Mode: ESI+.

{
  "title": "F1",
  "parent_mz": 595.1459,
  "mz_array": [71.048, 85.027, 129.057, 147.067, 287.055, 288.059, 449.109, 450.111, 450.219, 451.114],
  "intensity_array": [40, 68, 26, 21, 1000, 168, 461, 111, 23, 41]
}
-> C30H27O13+; most likely C30H26O13 as [M+H]+. No structure assigned. Confidence 0.73. Elutes at 314 s.
Peak assignments: 71.048 C4H7O+; 85.027 C4H5O2+; 287.055 C15H11O6+; 449.109 C21H21O11+
Structure candidates for C30H26O13 [M+H]+, most likely first: Tiliroside, O=C(C=Cc1ccc(O)cc1)OCC1OC(Oc2c(-c3ccc(O)cc3)oc3cc(O)cc(O)c3c2=O)C(O)C(O)C1O 0.10; buddlenoid A, O=C(C=Cc1ccc(O)cc1)OCC1OC(Oc2cc(O)c3c(=O)c(O)c(-c4ccc(O)cc4)oc3c2)C(O)C(O)C1O 0.05; O=C(C=Cc1ccc(O)cc1)OCC1OC(Oc2cc3c(O)cc(=O)cc-3oc2-c2ccc(O)c(O)c2)C(O)C(O)C1O 0.04; 7-O-(4-Hydroxycinnamoyl) astragalin, O=C(C=Cc1ccc(O)cc1)Oc1cc(O)c2c(=O)c(OC3OC(CO)C(O)C(O)C3O)c(-c3ccc(O)cc3)oc2c1 0.03; something else 0.78

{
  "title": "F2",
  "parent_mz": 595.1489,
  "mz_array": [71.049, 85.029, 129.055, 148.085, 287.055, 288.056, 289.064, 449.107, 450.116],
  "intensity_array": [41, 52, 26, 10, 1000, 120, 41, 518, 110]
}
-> C30H27O13+; most likely C30H26O13 as [M+H]+. No structure assigned. Confidence 0.73. Elutes at 321 s.
Peak assignments: 71.049 C4H7O+; 85.029 C4H5O2+; 287.055 C15H11O6+
Structure candidates for C30H26O13 [M+H]+, most likely first: Tiliroside, O=C(C=Cc1ccc(O)cc1)OCC1OC(Oc2c(-c3ccc(O)cc3)oc3cc(O)cc(O)c3c2=O)C(O)C(O)C1O 0.10; buddlenoid A, O=C(C=Cc1ccc(O)cc1)OCC1OC(Oc2cc(O)c3c(=O)c(O)c(-c4ccc(O)cc4)oc3c2)C(O)C(O)C1O 0.05; O=C(C=Cc1ccc(O)cc1)OCC1OC(Oc2cc3c(O)cc(=O)cc-3oc2-c2ccc(O)c(O)c2)C(O)C(O)C1O 0.04; 7-O-(4-Hydroxycinnamoyl) astragalin, O=C(C=Cc1ccc(O)cc1)Oc1cc(O)c2c(=O)c(OC3OC(CO)C(O)C(O)C3O)c(-c3ccc(O)cc3)oc2c1 0.03; something else 0.78

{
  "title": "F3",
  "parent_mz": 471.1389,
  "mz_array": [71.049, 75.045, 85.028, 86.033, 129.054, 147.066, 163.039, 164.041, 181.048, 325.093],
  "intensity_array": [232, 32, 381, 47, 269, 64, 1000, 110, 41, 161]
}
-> Likely metal adduct ion. Confidence 0.58. Elutes at 345 s.

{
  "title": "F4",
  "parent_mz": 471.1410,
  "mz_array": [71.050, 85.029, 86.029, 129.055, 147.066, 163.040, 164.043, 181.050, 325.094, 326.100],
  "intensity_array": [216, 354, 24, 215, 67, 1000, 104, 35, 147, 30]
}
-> Likely metal adduct ion. Confidence 0.58. Elutes at 355 s.

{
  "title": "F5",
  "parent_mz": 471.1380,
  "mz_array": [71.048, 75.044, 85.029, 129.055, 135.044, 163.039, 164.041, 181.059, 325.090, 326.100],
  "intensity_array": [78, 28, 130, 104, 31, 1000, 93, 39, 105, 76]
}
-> Likely metal adduct ion. Confidence 0.58. Elutes at 377 s.

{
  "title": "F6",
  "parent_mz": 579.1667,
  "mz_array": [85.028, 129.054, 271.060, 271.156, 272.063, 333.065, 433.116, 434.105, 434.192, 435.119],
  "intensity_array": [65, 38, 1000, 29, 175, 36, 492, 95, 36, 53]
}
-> Tentatively Isorhoifolin, CC1OC(OCC2OC(Oc3cc(O)c4c(=O)cc(-c5ccc(O)cc5)oc4c3)C(O)C(O)C2O)C(O)C(O)C1O or a related isomer (C27H30O14, [M+H]+). Confidence 0.67. Elutes at 378 s.
Peak assignments: 85.028 C4H5O2+; 271.060 C15H11O5+; 433.116 C21H21O10+
Structure candidates for C27H30O14 [M+H]+, most likely first: Isorhoifolin, CC1OC(OCC2OC(Oc3cc(O)c4c(=O)cc(-c5ccc(O)cc5)oc4c3)C(O)C(O)C2O)C(O)C(O)C1O 0.67; something else 0.33

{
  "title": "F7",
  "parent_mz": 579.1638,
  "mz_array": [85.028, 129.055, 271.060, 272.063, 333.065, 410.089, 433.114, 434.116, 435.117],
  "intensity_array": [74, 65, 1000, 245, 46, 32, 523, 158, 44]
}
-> Tentatively Isorhoifolin, CC1OC(OCC2OC(Oc3cc(O)c4c(=O)cc(-c5ccc(O)cc5)oc4c3)C(O)C(O)C2O)C(O)C(O)C1O or a related isomer (C27H30O14, [M+H]+). Confidence 0.68. Elutes at 378 s.
Peak assignments: 85.028 C4H5O2+; 129.055 C6H9O3+; 271.060 C15H11O5+; 333.065 C9H17O13+; 433.114 C21H21O10+
Structure candidates for C27H30O14 [M+H]+, most likely first: Isorhoifolin, CC1OC(OCC2OC(Oc3cc(O)c4c(=O)cc(-c5ccc(O)cc5)oc4c3)C(O)C(O)C2O)C(O)C(O)C1O 0.68; something else 0.32

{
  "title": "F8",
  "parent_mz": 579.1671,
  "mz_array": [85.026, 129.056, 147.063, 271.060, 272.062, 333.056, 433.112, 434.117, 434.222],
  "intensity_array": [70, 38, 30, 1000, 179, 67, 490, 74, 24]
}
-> Tentatively Isorhoifolin, CC1OC(OCC2OC(Oc3cc(O)c4c(=O)cc(-c5ccc(O)cc5)oc4c3)C(O)C(O)C2O)C(O)C(O)C1O or a related isomer (C27H30O14, [M+H]+). Confidence 0.68. Elutes at 379 s.
Peak assignments: 271.060 C15H11O5+; 433.112 C21H21O10+
Structure candidates for C27H30O14 [M+H]+, most likely first: Isorhoifolin, CC1OC(OCC2OC(Oc3cc(O)c4c(=O)cc(-c5ccc(O)cc5)oc4c3)C(O)C(O)C2O)C(O)C(O)C1O 0.68; something else 0.32

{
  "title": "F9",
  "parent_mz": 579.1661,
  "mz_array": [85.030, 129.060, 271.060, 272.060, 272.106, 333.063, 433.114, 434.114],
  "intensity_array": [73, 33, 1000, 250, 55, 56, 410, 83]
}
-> Tentatively Isorhoifolin, CC1OC(OCC2OC(Oc3cc(O)c4c(=O)cc(-c5ccc(O)cc5)oc4c3)C(O)C(O)C2O)C(O)C(O)C1O or a related isomer (C27H30O14, [M+H]+). Confidence 0.68. Elutes at 380 s.
Peak assignments: 85.030 C4H5O2+; 271.060 C15H11O5+; 433.114 C21H21O10+
Structure candidates for C27H30O14 [M+H]+, most likely first: Isorhoifolin, CC1OC(OCC2OC(Oc3cc(O)c4c(=O)cc(-c5ccc(O)cc5)oc4c3)C(O)C(O)C2O)C(O)C(O)C1O 0.68; something else 0.32

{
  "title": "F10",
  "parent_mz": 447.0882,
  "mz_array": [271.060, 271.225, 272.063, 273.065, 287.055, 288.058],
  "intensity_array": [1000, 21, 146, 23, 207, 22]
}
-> [M+H]+ of C21H18O11; probably apigenin-7-O-glucuronide, O=C(O)C1OC(Oc2cc(O)c3c(=O)cc(-c4ccc(O)cc4)oc3c2)C(O)C(O)C1O or a near isomer. Likely class: Flavonoids. Confidence 0.77. Elutes at 396 s.
Peak assignments: 271.060 C15H11O5+; 287.055 C15H11O6+
Structure candidates for C21H18O11 [M+H]+, most likely first: apigenin-7-O-glucuronide, O=C(O)C1OC(Oc2cc(O)c3c(=O)cc(-c4ccc(O)cc4)oc3c2)C(O)C(O)C1O 0.18; baicalin, O=C(O)C1OC(Oc2cc3oc(-c4ccccc4)cc(=O)c3c(O)c2O)C(O)C(O)C1O 0.08; something else 0.74

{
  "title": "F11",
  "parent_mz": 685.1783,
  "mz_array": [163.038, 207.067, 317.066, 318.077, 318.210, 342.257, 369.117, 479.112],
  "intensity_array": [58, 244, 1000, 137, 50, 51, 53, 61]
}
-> C33H33O16+; most likely C33H32O16 as [M+H]+. No structure assigned. Confidence 0.81. Elutes at 446 s.
Peak assignments: 163.038 C9H7O3+; 207.067 C11H11O4+; 317.066 C16H13O7+; 369.117 C17H21O9+

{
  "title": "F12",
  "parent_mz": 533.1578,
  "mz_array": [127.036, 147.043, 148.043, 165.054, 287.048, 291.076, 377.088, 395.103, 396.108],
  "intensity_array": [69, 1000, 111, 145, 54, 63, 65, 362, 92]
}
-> Best ion formula, uncertain: C26H29O12+. A better scan would help confirm this. Confidence 0.59. Elutes at 462 s.
Peak assignments: 147.043 C9H7O2+; 165.054 C9H9O3+; 377.088 C18H17O9+

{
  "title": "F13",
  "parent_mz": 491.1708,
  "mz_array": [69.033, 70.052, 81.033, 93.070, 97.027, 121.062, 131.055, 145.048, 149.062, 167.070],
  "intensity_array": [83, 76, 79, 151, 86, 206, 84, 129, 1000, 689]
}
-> Composition C21H31O13+; not identified further. Some main peaks are unassigned, so the spectrum may be mixed. Elutes at 490 s.

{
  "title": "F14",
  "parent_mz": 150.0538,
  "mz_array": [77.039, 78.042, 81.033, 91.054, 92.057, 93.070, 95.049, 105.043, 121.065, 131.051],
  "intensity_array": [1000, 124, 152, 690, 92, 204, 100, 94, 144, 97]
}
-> Best ion formula, uncertain: C8H8NO2+. A better scan would help confirm this. Confidence 0.66. Elutes at 499 s.
Peak assignments: 77.039 C6H5+ (loss of C2H3NO2); 81.033 C5H5O+ (loss of C3H3NO); 91.054 C7H7+ (loss of CHNO2); 95.049 C6H7O+ (loss of C2HNO)

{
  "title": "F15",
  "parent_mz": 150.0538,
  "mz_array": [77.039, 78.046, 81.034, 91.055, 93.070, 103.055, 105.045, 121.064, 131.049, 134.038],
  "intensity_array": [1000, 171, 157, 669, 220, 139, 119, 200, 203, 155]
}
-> Best ion formula, uncertain: C8H8NO2+. A better scan would help confirm this. Confidence 0.57. Elutes at 500 s.
Peak assignments: 77.039 C6H5+ (loss of C2H3NO2); 81.034 C5H5O+ (loss of C3H3NO); 91.055 C7H7+ (loss of CHNO2)

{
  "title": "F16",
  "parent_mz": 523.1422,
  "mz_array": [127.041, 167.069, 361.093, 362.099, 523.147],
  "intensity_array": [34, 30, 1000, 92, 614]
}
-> Best ion formula, uncertain: C22H28NaO13+. Confidence 0.51. Elutes at 504 s.

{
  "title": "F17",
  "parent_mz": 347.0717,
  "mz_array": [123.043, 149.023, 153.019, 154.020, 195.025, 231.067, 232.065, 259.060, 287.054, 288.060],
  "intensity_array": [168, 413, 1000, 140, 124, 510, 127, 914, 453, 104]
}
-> [M+H]+ of C17H14O8; probably Axillarin, COc1c(O)cc2oc(-c3ccc(O)c(O)c3)c(OC)c(=O)c2c1O or a near isomer. A better scan would help confirm this. Confidence 0.87. Elutes at 517 s.
Peak assignments: 123.043 C7H7O2+; 149.023 C8H5O3+; 153.019 C7H5O4+; 231.067 C13H11O4+; 259.060 C14H11O5+ (loss of C3H4O3); 287.054 C15H11O6+ (loss of C2H4O2)
Structure candidates for C17H14O8 [M+H]+, most likely first: Axillarin, COc1c(O)cc2oc(-c3ccc(O)c(O)c3)c(OC)c(=O)c2c1O 0.23; something else 0.77

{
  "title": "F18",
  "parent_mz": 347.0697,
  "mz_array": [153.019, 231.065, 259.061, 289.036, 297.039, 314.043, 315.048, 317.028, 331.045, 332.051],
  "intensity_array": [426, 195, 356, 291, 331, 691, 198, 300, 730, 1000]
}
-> Likely metal adduct ion. Confidence 0.75. Elutes at 522 s.

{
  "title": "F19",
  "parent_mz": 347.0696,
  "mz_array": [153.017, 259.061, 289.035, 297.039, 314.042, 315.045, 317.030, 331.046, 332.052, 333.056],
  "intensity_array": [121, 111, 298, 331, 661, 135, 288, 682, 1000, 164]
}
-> Likely metal adduct ion. Confidence 0.75. Elutes at 523 s.

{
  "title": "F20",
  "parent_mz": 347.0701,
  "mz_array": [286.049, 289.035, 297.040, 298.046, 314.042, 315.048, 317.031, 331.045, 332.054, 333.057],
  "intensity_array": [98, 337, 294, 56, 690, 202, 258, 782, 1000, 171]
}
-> Likely metal adduct ion. Confidence 0.75. Elutes at 524 s.

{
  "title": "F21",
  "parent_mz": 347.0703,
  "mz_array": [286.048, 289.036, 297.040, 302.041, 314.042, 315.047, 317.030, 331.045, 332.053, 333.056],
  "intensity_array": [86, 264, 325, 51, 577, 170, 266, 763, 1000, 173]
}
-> Likely metal adduct ion. Confidence 0.75. Elutes at 524 s.

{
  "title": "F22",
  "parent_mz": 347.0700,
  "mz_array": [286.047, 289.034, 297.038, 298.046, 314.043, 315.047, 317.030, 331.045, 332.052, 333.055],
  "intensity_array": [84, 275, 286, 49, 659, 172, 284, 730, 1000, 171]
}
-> Likely metal adduct ion. Confidence 0.75. Elutes at 525 s.

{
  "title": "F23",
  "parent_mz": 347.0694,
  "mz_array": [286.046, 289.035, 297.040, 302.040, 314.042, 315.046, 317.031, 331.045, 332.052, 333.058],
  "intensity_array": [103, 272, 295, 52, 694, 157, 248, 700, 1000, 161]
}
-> Likely metal adduct ion. Confidence 0.75. Elutes at 525 s.

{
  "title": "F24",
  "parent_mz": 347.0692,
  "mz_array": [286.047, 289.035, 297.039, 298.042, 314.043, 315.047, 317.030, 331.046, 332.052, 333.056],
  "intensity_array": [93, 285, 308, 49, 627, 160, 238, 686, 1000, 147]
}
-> Likely metal adduct ion. Confidence 0.75. Elutes at 526 s.

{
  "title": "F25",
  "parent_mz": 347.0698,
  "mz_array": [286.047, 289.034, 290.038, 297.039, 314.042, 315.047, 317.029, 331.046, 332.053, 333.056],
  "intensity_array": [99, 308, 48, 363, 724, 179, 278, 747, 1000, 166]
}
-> Likely metal adduct ion. Confidence 0.75. Elutes at 526 s.

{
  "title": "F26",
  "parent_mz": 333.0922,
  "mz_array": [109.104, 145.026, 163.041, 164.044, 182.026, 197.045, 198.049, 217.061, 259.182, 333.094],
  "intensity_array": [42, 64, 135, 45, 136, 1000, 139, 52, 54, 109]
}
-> Best ion formula, uncertain: C17H17O7+. Confidence 0.77. Elutes at 555 s.
Peak assignments: 197.045 C9H9O5+; 333.094 precursor
Structure candidates for C17H16O7 [M+H]+, most likely first: COc1c(O)cc2c(c1OC)OC(c1cc(O)ccc1O)CC2=O 0.08; Dioclein, COc1cc2c(c(O)c1OC)C(=O)CC(c1cc(O)ccc1O)O2 0.08; 5,2',5'-trihydroxy-7,8-dimethoxyflavanone, COc1cc(O)c2c(c1OC)OC(c1cc(O)ccc1O)CC2=O 0.04; CCOc1c(O)cc2c(c1O)C(=O)CC(c1cccc(O)c1O)O2 0.03; something else 0.77

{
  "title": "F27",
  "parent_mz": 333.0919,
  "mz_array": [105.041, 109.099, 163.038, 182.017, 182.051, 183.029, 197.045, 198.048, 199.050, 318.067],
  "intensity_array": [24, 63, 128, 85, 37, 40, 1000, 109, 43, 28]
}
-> Best ion formula, uncertain: C17H17O7+. Confidence 0.77. Elutes at 559 s.
Peak assignments: 163.038 C9H7O3+; 197.045 C9H9O5+
Structure candidates for C17H16O7 [M+H]+, most likely first: COc1c(O)cc2c(c1OC)OC(c1cc(O)ccc1O)CC2=O 0.08; Dioclein, COc1cc2c(c(O)c1OC)C(=O)CC(c1cc(O)ccc1O)O2 0.08; 5,2',5'-trihydroxy-7,8-dimethoxyflavanone, COc1cc(O)c2c(c1OC)OC(c1cc(O)ccc1O)CC2=O 0.04; CCOc1c(O)cc2c(c1O)C(=O)CC(c1cccc(O)c1O)O2 0.03; something else 0.77

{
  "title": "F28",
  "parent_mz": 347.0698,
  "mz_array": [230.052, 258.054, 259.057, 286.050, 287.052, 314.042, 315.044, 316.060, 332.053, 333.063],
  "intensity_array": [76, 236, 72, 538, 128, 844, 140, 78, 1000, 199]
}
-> Best ion formula, uncertain: C17H15O8+. Confidence 0.79. Elutes at 573 s.
Peak assignments: 333.063 C16H13O8+ (loss of CH2)

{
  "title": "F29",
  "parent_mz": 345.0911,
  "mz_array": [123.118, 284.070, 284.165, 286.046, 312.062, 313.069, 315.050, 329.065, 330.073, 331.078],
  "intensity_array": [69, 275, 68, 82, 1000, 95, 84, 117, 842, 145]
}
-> [M+H]+ of C18H16O7; probably Eupatorin, COc1ccc(-c2cc(=O)c3c(O)c(OC)c(OC)cc3o2)cc1O or a near isomer. Confidence 0.88. Elutes at 664 s.
Peak assignments: 313.069 C17H13O6+ (loss of CH4O); 315.050 C16H11O7+ (loss of C2H6); 329.065 C17H13O7+ (loss of CH4)
Structure candidates for C18H16O7 [M+H]+, most likely first: Cirsilineol, COc1cc(-c2cc(=O)c3c(O)c(OC)c(OC)cc3o2)ccc1O 0.30; Eupatorin, COc1ccc(-c2cc(=O)c3c(O)c(OC)c(OC)cc3o2)cc1O 0.21; something else 0.49

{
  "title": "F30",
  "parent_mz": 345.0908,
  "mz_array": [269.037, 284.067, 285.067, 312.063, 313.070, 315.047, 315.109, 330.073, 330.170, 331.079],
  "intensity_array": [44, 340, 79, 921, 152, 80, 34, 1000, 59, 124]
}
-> Best ion formula, uncertain: C18H17O7+. Confidence 0.80. Elutes at 665 s.
Peak assignments: 313.070 C17H13O6+ (loss of CH4O); 315.047 C16H11O7+ (loss of C2H6)
Structure candidates for C18H16O7 [M+H]+, most likely first: Nevadensin, COc1ccc(-c2cc(=O)c3c(O)c(OC)c(O)c(OC)c3o2)cc1 0.06; COc1cccc(-c2oc3cc(O)cc(O)c3c(=O)c2OC)c1OC 0.04; something else 0.90

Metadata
Source: Eremophila viscida
MS platform: micrOTOF-Q II
Study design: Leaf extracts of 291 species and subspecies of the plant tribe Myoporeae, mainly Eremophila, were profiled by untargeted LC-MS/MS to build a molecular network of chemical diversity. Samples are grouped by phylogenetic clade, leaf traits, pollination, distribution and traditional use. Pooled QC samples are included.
Phylogenetic clade: h
Setting: eremean
Material: leaf extract
Dataset: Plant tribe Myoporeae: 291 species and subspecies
